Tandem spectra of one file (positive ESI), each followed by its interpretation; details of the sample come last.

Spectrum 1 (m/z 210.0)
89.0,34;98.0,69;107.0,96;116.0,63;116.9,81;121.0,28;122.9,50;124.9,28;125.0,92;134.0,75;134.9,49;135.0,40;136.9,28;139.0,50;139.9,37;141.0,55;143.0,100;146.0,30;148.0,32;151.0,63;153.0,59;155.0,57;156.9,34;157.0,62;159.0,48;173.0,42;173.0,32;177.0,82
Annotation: Reads as inorganic or metal-containing ion. Estimated probability 0.65. It comes off at 2.3 min.

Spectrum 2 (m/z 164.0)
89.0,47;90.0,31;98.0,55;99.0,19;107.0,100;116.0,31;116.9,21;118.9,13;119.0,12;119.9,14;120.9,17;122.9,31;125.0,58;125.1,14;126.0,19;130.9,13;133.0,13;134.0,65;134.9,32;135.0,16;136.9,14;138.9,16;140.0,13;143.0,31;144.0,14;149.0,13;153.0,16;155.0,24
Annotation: Reads as inorganic or metal-containing ion. Estimated probability 0.80. It comes off at 2.3 min.

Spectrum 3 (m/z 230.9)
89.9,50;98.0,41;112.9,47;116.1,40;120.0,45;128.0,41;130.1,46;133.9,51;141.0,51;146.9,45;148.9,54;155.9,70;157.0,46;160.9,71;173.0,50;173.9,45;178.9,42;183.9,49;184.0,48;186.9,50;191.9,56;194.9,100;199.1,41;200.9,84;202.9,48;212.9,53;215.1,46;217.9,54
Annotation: Reads as inorganic or metal-containing ion. Estimated probability 0.65. It comes off at 2.3 min.

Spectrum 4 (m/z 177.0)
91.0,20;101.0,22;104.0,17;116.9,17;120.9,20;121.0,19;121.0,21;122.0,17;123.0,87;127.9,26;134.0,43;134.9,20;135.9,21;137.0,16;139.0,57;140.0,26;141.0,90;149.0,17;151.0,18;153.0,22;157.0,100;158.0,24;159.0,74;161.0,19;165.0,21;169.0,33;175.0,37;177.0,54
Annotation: Reads as inorganic or metal-containing ion. Estimated probability 0.65. It comes off at 2.3 min.

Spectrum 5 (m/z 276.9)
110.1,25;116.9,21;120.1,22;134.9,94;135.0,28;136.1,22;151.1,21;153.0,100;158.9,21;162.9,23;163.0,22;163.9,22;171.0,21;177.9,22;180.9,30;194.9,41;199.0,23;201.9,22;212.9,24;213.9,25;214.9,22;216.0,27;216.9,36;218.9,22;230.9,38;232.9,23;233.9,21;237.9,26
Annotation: Reads as inorganic or metal-containing ion. Estimated probability 0.65. It comes off at 2.4 min.

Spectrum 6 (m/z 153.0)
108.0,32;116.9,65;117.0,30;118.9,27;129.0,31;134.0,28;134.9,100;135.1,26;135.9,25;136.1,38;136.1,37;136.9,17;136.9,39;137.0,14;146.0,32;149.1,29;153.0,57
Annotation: Reads as inorganic or metal-containing ion. This scan alone may not settle the call. Estimated probability 0.78. It comes off at 2.4 min.

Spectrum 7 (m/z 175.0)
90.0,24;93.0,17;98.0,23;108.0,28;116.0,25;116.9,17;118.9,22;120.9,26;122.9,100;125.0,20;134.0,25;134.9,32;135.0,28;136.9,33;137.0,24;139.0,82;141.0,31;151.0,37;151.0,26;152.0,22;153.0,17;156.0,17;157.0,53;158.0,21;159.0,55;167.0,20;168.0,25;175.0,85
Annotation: Reads as inorganic or metal-containing ion. Estimated probability 0.65. It comes off at 2.4 min.

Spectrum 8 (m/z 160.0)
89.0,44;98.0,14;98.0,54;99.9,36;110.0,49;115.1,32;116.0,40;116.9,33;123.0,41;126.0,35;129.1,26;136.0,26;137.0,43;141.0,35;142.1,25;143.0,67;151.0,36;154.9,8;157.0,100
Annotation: Reads as inorganic or metal-containing ion. Estimated probability 0.65. It comes off at 2.4 min.

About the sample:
Organism: Homo sapiens
Mass spectrometer: maXis
Study design: Longitudinal sputum samples from a single cystic fibrosis patient over about four years, covering four pulmonary exacerbation events. The study asks whether lipids and other metabolites track exacerbation, treatment and stable states in this individual.
Sample metadata: extract: ethyl acetate then methanol; clinical group: cystic fibrosis; method: maXis qTOF, positive mode; material: sputum
Dataset: 4y longitudinal
